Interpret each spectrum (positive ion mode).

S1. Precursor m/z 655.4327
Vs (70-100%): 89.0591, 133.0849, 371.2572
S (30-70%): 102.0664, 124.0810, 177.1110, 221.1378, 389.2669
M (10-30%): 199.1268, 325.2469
Small ions: 89.0591 C4H9O2+. Possible markers: 89.0591 (polyethylene glycol unit). No formula scored well. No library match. Observed at 5.1 min.

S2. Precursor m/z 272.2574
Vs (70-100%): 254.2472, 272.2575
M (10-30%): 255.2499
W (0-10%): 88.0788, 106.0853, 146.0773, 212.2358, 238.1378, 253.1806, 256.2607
Tentative composition C16H34NO2+. A better scan would help confirm this. Observed at 4.9 min.
Peak assignments: 272.2575: C16H34NO2+ (precursor); 254.2472: C16H32NO+ (loss of H2O); 212.2358: C14H30N+ (loss of C2H4O2)
Chance of each structure for C16H33NO2 [M+H]+: 3-dehydrohexadecasphinganine, CCCCCCCCCCCCCC(=O)C(N)CO 0.26; N-dodecyl-3-hydroxybutanamide, CCCCCCCCCCCCNC(=O)CC(C)O 0.06; CCCCCCCCCC(O)CC(=O)NCC(C)C (in silico) 0.03; not listed 0.65

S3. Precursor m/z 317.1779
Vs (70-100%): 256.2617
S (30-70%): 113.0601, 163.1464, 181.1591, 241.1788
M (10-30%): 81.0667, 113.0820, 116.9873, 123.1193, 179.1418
Small ions: 113.0601 C6H9O2+. No formula scored well. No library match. Observed at 5.0 min.

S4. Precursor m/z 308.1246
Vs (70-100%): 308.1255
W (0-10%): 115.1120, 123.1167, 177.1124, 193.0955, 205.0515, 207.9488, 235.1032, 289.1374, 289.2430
Composition C17H19NNaO3+; not identified further. This ion alone may not settle the call. Observed at 4.9 min.

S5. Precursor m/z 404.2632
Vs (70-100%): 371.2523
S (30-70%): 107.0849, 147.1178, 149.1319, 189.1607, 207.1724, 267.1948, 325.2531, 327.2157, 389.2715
Likely formula C20H34O7 ([M+NH4]+, ion C20H38NO7+). Observed at 5.2 min.

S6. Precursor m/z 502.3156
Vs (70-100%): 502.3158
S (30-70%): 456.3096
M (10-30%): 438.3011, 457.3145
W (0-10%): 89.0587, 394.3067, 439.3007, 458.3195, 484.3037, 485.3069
Likely formula C29H43NO6 ([M+H]+, ion C29H44NO6+). Observed at 5.2 min.
Peak assignments: 502.3158: C29H44NO6+ (precursor); 484.3037: C29H42NO5+ (loss of H2O); 456.3096: C28H42NO4+ (loss of CH2O2); 394.3067: C27H40NO+

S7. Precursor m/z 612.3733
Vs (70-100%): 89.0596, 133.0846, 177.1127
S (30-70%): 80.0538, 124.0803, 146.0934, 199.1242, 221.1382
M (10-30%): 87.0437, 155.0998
Small ions: 89.0596 C4H9O2+, 87.0437 C4H7O2+. Possible markers: 89.0596 (polyethylene glycol unit). No formula scored well. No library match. Observed at 5.0 min.

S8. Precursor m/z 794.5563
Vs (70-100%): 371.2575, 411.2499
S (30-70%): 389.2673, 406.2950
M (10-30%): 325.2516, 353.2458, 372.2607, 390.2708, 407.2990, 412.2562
Tentative composition C48H76NO8+. This ion alone may not settle the call. Observed at 5.1 min.
Peak assignments: 411.2499: C26H35O4+; 406.2950: C24H40NO4+; 389.2673: C24H37O4+; 371.2575: C24H35O3+; 353.2458: C24H33O2+; 325.2516: C23H33O+

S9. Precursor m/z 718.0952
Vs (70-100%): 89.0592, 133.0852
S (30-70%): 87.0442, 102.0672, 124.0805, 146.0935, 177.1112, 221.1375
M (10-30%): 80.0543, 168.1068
Small ions: 89.0592 C4H9O2+, 87.0442 C4H7O2+. Possible markers: 89.0592 (polyethylene glycol unit). No formula scored well. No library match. Observed at 4.9 min.

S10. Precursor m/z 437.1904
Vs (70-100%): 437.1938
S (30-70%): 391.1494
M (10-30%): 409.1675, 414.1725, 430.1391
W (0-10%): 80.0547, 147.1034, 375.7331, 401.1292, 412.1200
Tentative composition C24H30NaO6+. A better scan would help confirm this. Observed at 5.2 min.

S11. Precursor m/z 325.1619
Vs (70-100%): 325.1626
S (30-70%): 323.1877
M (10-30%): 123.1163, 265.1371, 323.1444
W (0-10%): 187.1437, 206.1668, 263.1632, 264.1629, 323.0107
Tentative composition C15H26NaO6+. Observed at 5.0 min.

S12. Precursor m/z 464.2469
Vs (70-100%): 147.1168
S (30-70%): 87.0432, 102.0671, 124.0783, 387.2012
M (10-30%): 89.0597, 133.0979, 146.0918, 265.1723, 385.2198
Likely formula C21H34O10 ([M+NH4]+, ion C21H38NO10+). A better scan would help confirm this. Observed at 4.9 min.
Peak assignments: 387.2012: C19H31O8+ (loss of C2H7NO2); 385.2198: C20H33O7+ (loss of CH5NO3); 147.1168: C11H15+; 89.0597: C4H9O2+; 87.0432: C4H7O2+

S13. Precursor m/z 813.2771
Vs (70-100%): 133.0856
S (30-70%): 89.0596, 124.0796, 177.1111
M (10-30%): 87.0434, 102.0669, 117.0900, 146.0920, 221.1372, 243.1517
Small ions: 89.0596 C4H9O2+, 87.0434 C4H7O2+. Possible markers: 89.0596 (polyethylene glycol unit). No formula scored well. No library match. Observed at 4.8 min.

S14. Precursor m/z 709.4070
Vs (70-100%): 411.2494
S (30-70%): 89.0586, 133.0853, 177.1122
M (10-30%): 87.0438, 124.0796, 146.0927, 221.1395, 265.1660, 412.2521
Tentative composition C41H53N6O5+. Observed at 5.1 min.
Peak assignments: 87.0438: C4H7O2+

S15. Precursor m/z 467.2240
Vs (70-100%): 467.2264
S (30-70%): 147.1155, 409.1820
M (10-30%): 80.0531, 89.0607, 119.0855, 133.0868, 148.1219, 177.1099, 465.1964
Small ions: 147.1155 C11H15+, 119.0855 C9H11+. No formula scored well. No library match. Observed at 4.9 min.

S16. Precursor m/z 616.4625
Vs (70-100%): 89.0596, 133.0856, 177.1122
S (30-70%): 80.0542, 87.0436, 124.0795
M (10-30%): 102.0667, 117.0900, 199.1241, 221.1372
Likely formula C30H62O11 ([M+NH4]+, ion C30H66NO11+). Observed at 5.0 min.
Peak assignments: 117.0900: C6H13O2+; 89.0596: C4H9O2+; 87.0436: C4H7O2+
Chance of each structure for C30H62O11 [M+NH4]+: CCCCCCCCCCOCCOCCOCCOCCOCCOCCOCCOCCOCCOCCO 0.14; not listed 0.86

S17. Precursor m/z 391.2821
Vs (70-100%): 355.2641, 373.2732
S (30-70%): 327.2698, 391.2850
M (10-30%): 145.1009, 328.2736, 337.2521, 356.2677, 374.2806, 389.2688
Tentatively 12-Ketolithocholic acid, CC(CCC(=O)O)C1CCC2C3CCC4CC(O)CCC4(C)C3CC(=O)C12C (C24H38O4, [M+H]+). Observed at 4.9 min.

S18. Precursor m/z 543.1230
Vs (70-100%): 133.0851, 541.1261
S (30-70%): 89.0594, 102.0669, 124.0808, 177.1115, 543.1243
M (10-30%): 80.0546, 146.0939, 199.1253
Small ions: 89.0594 C4H9O2+. Possible markers: 89.0594 (polyethylene glycol unit). No formula scored well. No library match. Observed at 4.8 min.

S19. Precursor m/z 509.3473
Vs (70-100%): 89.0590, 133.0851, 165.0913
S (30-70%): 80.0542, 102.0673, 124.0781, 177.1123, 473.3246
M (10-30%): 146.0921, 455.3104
Tentative composition C29H49O7+. A better scan would help confirm this. Observed at 4.8 min.
Peak assignments: 473.3246: C29H45O5+ (loss of 2 H2O)

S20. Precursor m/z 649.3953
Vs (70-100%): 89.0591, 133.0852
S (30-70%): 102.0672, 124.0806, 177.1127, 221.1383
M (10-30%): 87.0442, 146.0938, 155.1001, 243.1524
Small ions: 89.0591 C4H9O2+, 87.0442 C4H7O2+. Possible markers: 89.0591 (polyethylene glycol unit). No formula scored well. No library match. Observed at 5.0 min.

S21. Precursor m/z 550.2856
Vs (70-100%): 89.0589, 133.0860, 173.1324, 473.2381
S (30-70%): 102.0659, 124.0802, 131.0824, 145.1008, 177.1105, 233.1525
Tentative composition C25H44NO12+. A better scan would help confirm this. Observed at 5.1 min.
Peak assignments: 473.2381: C23H37O10+ (loss of C2H7NO2); 233.1525: C15H21O2+; 173.1324: C13H17+; 145.1008: C11H13+; 89.0589: C4H9O2+

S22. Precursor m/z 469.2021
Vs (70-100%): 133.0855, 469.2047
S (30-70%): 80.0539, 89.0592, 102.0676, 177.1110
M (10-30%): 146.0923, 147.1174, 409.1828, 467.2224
Tentative composition C21H34NaO10+. A better scan would help confirm this. Observed at 4.9 min.
Peak assignments: 469.2047: C21H34NaO10+ (precursor); 89.0592: C4H9O2+

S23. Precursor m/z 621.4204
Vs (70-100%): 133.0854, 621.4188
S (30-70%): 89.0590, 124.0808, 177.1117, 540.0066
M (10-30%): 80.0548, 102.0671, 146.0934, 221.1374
Tentative composition C30H62NaO11+. This ion alone may not settle the call. Observed at 5.0 min.

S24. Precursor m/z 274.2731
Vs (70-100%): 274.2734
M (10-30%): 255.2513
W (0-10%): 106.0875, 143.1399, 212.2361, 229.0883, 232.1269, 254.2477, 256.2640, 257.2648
Tentative composition C16H36NO2+. Observed at 5.0 min.

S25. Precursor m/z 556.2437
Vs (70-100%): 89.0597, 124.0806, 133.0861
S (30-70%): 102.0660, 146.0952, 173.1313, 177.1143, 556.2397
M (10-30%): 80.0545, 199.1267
Tentative composition C25H40NaO12+. The selected precursor is its M+1 isotope peak. Observed at 5.1 min.

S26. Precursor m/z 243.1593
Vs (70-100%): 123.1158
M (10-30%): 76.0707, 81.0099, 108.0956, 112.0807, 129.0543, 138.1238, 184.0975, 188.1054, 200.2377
Likely formula C13H22O4 ([M+H]+, ion C13H23O4+). A better scan would help confirm this. Observed at 5.0 min.
Peak assignments: 129.0543: C6H9O3+; 123.1158: C9H15+

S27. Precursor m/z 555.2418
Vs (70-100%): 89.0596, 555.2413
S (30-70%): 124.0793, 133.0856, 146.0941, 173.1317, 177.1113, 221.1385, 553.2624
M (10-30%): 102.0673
Tentative composition C27H39O12+. A better scan would help confirm this. Observed at 5.1 min.
Peak assignments: 555.2413: C27H39O12+ (precursor); 173.1317: C13H17+; 89.0596: C4H9O2+

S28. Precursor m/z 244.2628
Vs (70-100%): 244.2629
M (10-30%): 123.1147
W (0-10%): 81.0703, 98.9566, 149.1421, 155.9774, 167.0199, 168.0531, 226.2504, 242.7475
Tentative composition C15H34NO+. A better scan would help confirm this. Observed at 5.0 min.

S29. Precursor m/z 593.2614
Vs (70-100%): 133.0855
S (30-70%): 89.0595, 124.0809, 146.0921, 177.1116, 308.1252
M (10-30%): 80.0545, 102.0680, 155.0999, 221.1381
Tentative composition C34H38N2NaO6+. A better scan would help confirm this. Observed at 4.9 min.
Chance of each structure for C17H19NO3 [2M+Na]+: Piperine, O=C(C=CC=Cc1ccc2c(c1)OCO2)N1CCCCC1 0.30; not listed 0.70

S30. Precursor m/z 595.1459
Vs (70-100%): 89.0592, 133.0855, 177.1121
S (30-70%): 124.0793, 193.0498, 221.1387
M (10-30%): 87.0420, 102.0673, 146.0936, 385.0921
Tentatively O=C(O)c1ccc(C(=O)OCCOC(=O)c2ccc(C(=O)OCCOC(=O)c3ccc(C(=O)OCCO)cc3)cc2)cc1 or a related isomer (C30H26O13, [M+H]+). Observed at 5.0 min.
Peak assignments: 385.0921: C20H17O8+; 193.0498: C10H9O4+; 89.0592: C4H9O2+
Chance of each structure for C30H26O13 [M+H]+: O=C(O)c1ccc(C(=O)OCCOC(=O)c2ccc(C(=O)OCCOC(=O)c3ccc(C(=O)OCCO)cc3)cc2)cc1 0.32; not listed 0.68

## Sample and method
Source: Homo sapiens
Acquired on: maXis impact HD
Sample: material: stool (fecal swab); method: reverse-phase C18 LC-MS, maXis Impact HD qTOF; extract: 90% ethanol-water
Data set: American Gut Phase 1 - Metabolomics
Keywords: human, stool, fecal, metabolome
Accession: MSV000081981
